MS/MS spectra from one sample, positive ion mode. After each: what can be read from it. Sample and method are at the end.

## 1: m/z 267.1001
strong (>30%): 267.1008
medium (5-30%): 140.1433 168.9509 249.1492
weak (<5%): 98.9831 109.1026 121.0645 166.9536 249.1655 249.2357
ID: Unassigned. RT 28 s.

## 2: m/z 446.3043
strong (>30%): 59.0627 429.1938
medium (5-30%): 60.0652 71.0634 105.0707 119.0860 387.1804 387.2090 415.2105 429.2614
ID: Fragments with one fitting formula: 119.0860 C9H11+, 105.0707 C8H9+. RT 39 s.

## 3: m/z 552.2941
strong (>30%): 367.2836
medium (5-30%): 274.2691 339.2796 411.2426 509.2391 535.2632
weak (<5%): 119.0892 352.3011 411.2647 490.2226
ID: Tentatively the lipid PS 19:1 (C25H46NO10P, [M+H]+). Confidence 0.65. RT 78 s.
Peaks:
509.2391: C22H40NO10P+•
411.2647: C23H40O4P+
367.2836: C22H39O4+

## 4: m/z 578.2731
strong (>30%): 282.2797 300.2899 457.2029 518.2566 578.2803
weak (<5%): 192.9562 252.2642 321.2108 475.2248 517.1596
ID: Candidate ion formulas, none certain: C33H40NO8+ 0.29. RT 106 s.

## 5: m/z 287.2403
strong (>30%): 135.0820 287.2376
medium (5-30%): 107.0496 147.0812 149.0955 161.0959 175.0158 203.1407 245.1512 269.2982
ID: No annotation. RT 130 s.

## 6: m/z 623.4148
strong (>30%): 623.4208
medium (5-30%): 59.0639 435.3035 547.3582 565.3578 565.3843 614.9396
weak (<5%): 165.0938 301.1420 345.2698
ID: Ion formula probably C31H61NO9P+. What was isolated is the M+1 isotope of that ion. RT 152 s.

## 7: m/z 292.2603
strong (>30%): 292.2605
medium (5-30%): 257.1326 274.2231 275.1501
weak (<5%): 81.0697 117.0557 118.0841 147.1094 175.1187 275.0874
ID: Fragments with one fitting formula: 81.0697 C6H9+. RT 164 s.

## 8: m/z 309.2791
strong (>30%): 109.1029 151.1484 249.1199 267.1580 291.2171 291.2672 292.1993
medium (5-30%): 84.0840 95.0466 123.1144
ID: Ion formula probably C20H37O2+. RT 167 s.

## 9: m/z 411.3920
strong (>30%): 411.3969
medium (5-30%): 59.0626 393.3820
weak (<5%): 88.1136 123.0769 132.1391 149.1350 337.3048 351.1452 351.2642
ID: Precursor loses H2O to 393.3820. Fragments with one fitting formula: 132.1391 C7H18NO+. RT 168 s.

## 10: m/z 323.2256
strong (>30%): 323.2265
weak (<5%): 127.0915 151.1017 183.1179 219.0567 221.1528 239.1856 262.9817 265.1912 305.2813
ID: Unassigned. RT 197 s.

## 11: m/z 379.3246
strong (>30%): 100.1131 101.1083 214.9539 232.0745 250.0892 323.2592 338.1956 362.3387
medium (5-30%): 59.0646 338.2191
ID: Fragments with one fitting formula: 101.1083 C5H13N2+, 100.1131 C6H14N+. RT 198 s.

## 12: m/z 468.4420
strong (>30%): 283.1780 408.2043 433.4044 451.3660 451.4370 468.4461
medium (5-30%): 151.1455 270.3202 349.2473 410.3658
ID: Precursor loses H2O + NH3 to 433.4044. RT 200 s.

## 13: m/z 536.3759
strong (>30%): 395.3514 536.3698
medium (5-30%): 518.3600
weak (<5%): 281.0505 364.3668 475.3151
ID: Candidate ion formulas, none certain: C34H50NO4+ 0.13. RT 211 s.

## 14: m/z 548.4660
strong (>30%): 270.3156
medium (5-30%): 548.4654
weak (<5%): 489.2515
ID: Candidate ion formulas, none certain: C34H62NO4+ 0.32. RT 222 s.

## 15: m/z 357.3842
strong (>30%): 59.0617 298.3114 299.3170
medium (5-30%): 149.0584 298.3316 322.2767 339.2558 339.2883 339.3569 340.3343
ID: Precursor loses C3H9N to 298.3114. RT 223 s.

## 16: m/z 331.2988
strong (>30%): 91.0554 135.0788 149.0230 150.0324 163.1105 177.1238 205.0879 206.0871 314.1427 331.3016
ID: Ion formula probably C23H39O+. Some main peaks are unassigned, so the spectrum may be mixed. RT 225 s.

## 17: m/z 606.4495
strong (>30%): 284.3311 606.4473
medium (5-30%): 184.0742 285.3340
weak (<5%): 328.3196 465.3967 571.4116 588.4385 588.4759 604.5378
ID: Ion C32H65NO7P+, likely [M+H]+ of C32H64NO7P; structure open. Confidence 0.89. RT 245 s.
Peaks:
606.4473: C32H65NO7P+ precursor
588.4385: C32H63NO6P+
571.4116: C32H60O6P+
465.3967: C29H53O4+
328.3196: C20H42NO2+
284.3311: C19H42N+
184.0742: C5H15NO4P+

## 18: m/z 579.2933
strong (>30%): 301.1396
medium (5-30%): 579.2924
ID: Ion formula probably C32H44NaO8+. Confidence 0.72. RT 263 s.
Peaks:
579.2924: C32H44NaO8+ precursor
301.1396: C16H22NaO4+

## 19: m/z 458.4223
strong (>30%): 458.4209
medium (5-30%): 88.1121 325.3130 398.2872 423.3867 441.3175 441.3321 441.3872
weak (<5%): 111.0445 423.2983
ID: Ion formula probably C27H56NO4+. This scan alone may not settle the call. RT 297 s.

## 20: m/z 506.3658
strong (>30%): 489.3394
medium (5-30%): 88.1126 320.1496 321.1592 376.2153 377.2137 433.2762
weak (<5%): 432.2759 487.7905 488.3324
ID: Precursor loses NH3 to 489.3394. Fragments with one fitting formula: 88.1126 C5H14N+. RT 300 s.

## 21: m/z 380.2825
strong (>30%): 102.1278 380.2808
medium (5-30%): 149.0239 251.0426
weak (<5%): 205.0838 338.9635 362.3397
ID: Candidate ion formulas, none certain: C19H42NO4S+ 0.18. Fragments with one fitting formula: 102.1278 C6H16N+. RT 315 s.

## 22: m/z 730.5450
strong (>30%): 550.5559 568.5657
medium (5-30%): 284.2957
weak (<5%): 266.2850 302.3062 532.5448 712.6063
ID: Candidate ion formulas, none certain: C40H76NO10+ 0.41. RT 417 s.

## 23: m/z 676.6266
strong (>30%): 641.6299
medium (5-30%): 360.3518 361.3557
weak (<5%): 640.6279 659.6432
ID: Likely inorganic or metal-containing ion. Confidence 0.80. RT 556 s.

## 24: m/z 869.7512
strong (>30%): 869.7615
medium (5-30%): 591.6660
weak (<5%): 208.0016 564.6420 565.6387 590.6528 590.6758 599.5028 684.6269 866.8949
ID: Ion formula probably C54H102NaO6+. Another ion of the same compound would help confirm this. RT 645 s.

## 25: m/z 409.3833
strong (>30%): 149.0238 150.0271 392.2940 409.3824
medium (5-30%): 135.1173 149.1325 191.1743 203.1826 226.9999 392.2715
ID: Fragments with one fitting formula: 149.1325 C11H17+, 135.1173 C10H15+. RT 659 s.

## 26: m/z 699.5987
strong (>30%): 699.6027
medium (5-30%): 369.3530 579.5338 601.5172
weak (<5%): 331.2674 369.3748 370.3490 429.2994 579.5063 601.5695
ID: Likely inorganic or metal-containing ion. Confidence 0.80. RT 663 s.

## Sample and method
Source: Mus musculus
Sample: strain: C57BL/6; treatment: control diet; time: 24 weeks of age; material: dorsal root ganglia
Project: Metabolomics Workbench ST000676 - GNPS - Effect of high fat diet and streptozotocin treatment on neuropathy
